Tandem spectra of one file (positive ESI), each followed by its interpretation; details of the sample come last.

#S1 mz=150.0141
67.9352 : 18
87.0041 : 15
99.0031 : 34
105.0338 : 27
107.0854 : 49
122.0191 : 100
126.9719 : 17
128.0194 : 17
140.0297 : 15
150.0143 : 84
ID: Reads as magnesium adduct ion (MgC4H7O3Na+). Eluted at 4.3 min.

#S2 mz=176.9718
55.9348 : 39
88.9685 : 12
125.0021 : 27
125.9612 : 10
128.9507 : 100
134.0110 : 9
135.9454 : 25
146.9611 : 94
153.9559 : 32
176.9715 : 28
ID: Reads as inorganic or metal-containing ion. Eluted at 4.3 min.

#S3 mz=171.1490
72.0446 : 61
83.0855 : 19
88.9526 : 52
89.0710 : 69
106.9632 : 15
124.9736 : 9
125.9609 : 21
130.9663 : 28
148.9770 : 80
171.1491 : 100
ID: Fragments: 89.0710 C3H9N2O+, 72.0446 C3H6NO+. Ion formula C9H19N2O+; adduct and structure open. Eluted at 4.4 min.

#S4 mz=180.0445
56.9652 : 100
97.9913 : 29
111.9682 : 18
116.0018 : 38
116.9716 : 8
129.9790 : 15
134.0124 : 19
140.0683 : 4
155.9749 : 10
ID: Reads as calcium adduct ion (CaC6H10N3O+). Eluted at 4.4 min.

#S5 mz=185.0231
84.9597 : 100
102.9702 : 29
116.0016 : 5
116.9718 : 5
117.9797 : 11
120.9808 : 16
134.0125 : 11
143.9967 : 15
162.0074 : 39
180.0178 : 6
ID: Reads as calcium adduct ion (CaC5H9N2O3+). Eluted at 4.4 min.

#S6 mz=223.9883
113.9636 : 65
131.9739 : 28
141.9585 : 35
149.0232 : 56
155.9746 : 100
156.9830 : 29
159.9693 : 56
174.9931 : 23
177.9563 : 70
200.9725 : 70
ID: Reads as inorganic or metal-containing ion. Eluted at 4.4 min.

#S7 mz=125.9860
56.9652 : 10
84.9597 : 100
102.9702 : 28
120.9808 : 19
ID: Reads as calcium adduct ion (CaC3H4NO2+). Eluted at 4.4 min.

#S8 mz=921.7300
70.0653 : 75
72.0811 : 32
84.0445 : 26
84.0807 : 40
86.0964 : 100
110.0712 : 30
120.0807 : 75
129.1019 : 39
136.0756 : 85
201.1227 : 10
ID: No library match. No formula scored well. By mass alone: 136.0756 C8H10NO+, 120.0807 C8H10N+, 86.0964 C5H12N+. Possible markers: 136.0756 (tyrosine immonium), 120.0807 (phenylalanine immonium), 86.0964 (leucine or isoleucine immonium). Eluted at 4.5 min.

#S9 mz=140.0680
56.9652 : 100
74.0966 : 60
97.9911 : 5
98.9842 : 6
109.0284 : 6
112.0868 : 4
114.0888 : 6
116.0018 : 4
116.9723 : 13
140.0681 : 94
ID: Ion formula C5H11NNaO2+; adduct and structure open. Another ion of the same compound would help confirm this. Much of the strong signal is not assigned to this ion. Eluted at 4.5 min.

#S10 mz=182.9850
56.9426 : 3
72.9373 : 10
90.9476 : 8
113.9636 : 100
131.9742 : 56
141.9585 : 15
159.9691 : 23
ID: Reads as inorganic or metal-containing ion. Eluted at 4.5 min.

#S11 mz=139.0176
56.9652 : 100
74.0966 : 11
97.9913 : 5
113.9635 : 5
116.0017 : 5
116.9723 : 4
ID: Reads as inorganic or metal-containing ion. Eluted at 4.5 min.

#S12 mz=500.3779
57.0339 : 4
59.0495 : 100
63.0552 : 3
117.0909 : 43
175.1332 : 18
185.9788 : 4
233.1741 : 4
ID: Peaks explained: 233.1741 C12H25O4+, 175.1332 C9H19O3+, 117.0909 C6H13O2+, 59.0495 C3H7O+, 57.0339 C3H5O+. [M+NH4]+ of C24H50O9, probably PPG (8), CC(O)COC(C)COC(C)COC(C)COC(C)COC(C)COC(C)COC(C)CO. Likely class: Organooxygen compounds. Eluted at 4.5 min.
Candidates for C24H50O9 [M+NH4]+, with the chance of each: PPG (8), CC(O)COC(C)COC(C)COC(C)COC(C)COC(C)COC(C)COC(C)CO: 0.72 | CC(O)COC(C)COC(C)COC(C)COCC(C)OCC(C)OCC(C)OCC(C)O: 0.06 | not listed: 0.22

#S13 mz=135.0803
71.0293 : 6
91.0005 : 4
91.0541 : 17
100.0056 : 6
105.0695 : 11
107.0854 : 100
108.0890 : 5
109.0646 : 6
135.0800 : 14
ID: Assigned ions: 107.0854 C8H11+, 91.0541 C7H7+. C9H11O+; most likely C9H10O as [M+H]+. No structure assigned. Likely class: Benzene and substituted derivatives. Eluted at 4.5 min.
Candidates for C9H10O [M+H]+, with the chance of each: 3,4-Dimethylbenzaldehyde, Cc1ccc(C=O)cc1C: 0.15 | 2,4-Dimethylbenzaldehyde, Cc1ccc(C=O)c(C)c1: 0.07 | 3,5-Dimethylbenzaldehyde, Cc1cc(C)cc(C=O)c1: 0.04 | not listed: 0.74

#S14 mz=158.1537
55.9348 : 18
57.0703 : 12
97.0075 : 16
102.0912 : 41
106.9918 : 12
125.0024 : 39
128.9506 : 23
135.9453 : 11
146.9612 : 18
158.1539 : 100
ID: C9H20NO+; most likely C9H19NO as [M+H]+. No structure assigned. Eluted at 4.5 min.

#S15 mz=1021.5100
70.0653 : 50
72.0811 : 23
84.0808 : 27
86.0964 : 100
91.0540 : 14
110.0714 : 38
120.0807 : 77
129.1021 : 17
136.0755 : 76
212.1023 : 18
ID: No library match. No formula scored well. By mass alone: 136.0755 C8H10NO+, 120.0807 C8H10N+, 86.0964 C5H12N+. Possible markers: 136.0755 (tyrosine immonium), 120.0807 (phenylalanine immonium), 86.0964 (leucine or isoleucine immonium). Eluted at 4.5 min.

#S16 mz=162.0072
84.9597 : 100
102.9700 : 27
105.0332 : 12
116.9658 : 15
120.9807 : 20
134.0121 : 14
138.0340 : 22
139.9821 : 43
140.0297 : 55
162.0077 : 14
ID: Reads as inorganic or metal-containing ion. Eluted at 4.6 min.

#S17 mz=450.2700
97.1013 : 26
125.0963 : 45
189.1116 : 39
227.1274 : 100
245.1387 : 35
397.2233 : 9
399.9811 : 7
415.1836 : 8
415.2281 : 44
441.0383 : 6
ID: Fragments: 227.1274 C12H19O4+, 125.0963 C8H13O+. Best ion formula, uncertain: C21H40NO9+. Eluted at 4.6 min.

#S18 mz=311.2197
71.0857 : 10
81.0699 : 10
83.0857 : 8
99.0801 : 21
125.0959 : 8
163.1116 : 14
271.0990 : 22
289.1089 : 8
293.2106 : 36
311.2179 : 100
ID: Best ion formula, uncertain: C16H32NaO4+. Another ion of the same compound would help confirm this. Eluted at 4.6 min.

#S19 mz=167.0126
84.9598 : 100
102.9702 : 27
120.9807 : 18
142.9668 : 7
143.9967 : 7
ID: Reads as calcium adduct ion (CaC5H7N2O2+). Eluted at 4.7 min.

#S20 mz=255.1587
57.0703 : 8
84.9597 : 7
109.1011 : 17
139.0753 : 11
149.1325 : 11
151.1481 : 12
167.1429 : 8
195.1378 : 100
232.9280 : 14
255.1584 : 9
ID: Main product ions: 195.1378 C12H19O2+, 151.1481 C11H19+, 109.1011 C8H13+. C14H23O4+; most likely C14H22O4 as [M+H]+. No structure assigned. Eluted at 4.7 min.

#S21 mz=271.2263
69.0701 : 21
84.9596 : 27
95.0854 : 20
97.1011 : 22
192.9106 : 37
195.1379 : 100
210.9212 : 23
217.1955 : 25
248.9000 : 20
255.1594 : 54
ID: Ion formula C16H31O3+; adduct and structure open. This scan alone may not settle the call. Much of the strong signal is not assigned to this ion. Eluted at 4.7 min.

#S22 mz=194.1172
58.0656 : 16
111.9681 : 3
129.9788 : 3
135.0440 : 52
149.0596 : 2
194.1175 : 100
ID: Assigned ions: 135.0440 C8H7O2+, 58.0656 C3H8N+. Tentatively (4-carboxyphenyl)methyl-trimethylazanium, C[N+](C)(C)Cc1ccc(C(=O)O)cc1 (C11H16NO2, [M]+). Eluted at 4.7 min.
Candidates for C11H16NO2 [M]+, with the chance of each: (4-carboxyphenyl)methyl-trimethylazanium, C[N+](C)(C)Cc1ccc(C(=O)O)cc1: 0.57 | (3-carboxyphenyl)methyl-trimethylazanium, C[N+](C)(C)Cc1cccc(C(=O)O)c1: 0.06 | not listed: 0.37

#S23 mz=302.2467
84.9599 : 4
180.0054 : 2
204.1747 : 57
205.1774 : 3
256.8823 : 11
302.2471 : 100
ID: Ion formula C20H32NO+; adduct and structure open. This scan alone may not settle the call. Eluted at 4.7 min.

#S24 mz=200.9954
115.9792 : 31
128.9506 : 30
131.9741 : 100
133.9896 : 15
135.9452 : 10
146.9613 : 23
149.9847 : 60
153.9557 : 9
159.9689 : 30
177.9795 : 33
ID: Reads as inorganic or metal-containing ion. Eluted at 4.7 min.

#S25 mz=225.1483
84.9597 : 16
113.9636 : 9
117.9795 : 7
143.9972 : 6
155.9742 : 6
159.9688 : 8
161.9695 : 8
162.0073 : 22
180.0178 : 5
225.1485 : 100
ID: Best ion formula, uncertain: C13H21O3+. This spectrum alone may not be enough to confirm it. Eluted at 4.7 min.

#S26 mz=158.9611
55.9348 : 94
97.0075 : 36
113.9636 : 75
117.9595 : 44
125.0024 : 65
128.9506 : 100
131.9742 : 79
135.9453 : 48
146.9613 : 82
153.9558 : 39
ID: Reads as inorganic or metal-containing ion. Eluted at 4.8 min.

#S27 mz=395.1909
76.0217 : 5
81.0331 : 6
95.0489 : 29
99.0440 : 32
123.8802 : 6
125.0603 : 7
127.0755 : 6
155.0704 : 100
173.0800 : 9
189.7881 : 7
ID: Peaks explained: 155.0704 C8H11O3+, 99.0440 C5H7O2+. C17H31O10+; most likely C17H30O10 as [M+H]+. No structure assigned. Eluted at 4.8 min.
Candidates for C17H30O10 [M+H]+, with the chance of each: COCC1OC(OC2C3COC(O3)C(OC)C2OC)C(OC)C(OC)C1O (in silico): 0.10 | COCC1OC(OC2C3COC(O3)C(O)C2OC)C(OC)C(OC)C1OC (in silico): 0.03 | COCC1OC(OC2C=C(OC)C(O)OC2CO)C(OC)C(OC)C1OC: 0.03 | COCC1OC(OC2C3COC(O3)C(OC)C2OC)C(O)C(OC)C1OC (in silico): 0.03 | not listed: 0.81

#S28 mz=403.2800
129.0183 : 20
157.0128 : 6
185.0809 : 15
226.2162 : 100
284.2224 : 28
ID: Main product ions: 284.2224 C16H30NO3+, 226.2162 C14H28NO+, 129.0183 C5H5O4+. Tentatively CCCCCCCCCCCC(=O)NCCN(CCOCC(=O)O)CC(=O)O or a related isomer (C20H38N2O6, [M+H]+). Eluted at 4.8 min.
Candidates for C20H38N2O6 [M+H]+, with the chance of each: CCCCCCCCCCCC(=O)NCCN(CCOCC(=O)O)CC(=O)O: 0.54 | not listed: 0.46

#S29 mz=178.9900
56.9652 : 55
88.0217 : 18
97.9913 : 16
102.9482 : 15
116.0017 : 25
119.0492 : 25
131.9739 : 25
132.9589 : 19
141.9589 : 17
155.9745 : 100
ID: Reads as inorganic or metal-containing ion. Eluted at 4.8 min.

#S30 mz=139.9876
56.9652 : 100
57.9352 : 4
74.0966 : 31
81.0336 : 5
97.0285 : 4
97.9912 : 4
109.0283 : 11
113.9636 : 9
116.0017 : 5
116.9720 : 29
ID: Reads as inorganic or metal-containing ion. This scan alone may not settle the call. Eluted at 4.8 min.

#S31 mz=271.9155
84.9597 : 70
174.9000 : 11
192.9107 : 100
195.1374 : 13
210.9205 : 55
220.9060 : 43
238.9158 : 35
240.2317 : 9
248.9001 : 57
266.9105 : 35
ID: Reads as inorganic or metal-containing ion. Eluted at 4.9 min.

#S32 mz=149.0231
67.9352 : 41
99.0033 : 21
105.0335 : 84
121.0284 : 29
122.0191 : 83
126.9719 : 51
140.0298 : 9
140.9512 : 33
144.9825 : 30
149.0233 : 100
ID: Ion formula C8H5O3+; adduct and structure open. This scan alone may not settle the call. Eluted at 4.9 min.

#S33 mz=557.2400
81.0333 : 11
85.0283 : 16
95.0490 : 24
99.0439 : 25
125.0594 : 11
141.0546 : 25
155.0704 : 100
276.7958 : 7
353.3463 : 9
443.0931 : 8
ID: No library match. Tentative formulas, best first: C27H41O10S+, score 0.33. By mass alone: 155.0704 C8H11O3+, 141.0546 C7H9O3+, 99.0439 C5H7O2+. Eluted at 4.9 min.

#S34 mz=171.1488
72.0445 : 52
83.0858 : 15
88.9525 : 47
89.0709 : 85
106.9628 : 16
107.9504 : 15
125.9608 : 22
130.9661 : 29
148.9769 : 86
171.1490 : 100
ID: Ion formula C9H19N2O+; adduct and structure open. Eluted at 4.9 min.

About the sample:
Organism: Homo sapiens
MS platform: Q Exactive
Preparation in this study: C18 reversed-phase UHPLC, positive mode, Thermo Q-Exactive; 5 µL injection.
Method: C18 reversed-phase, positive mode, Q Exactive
Time: waking
Project: SEED - - part 1 Jan 2018
Accession: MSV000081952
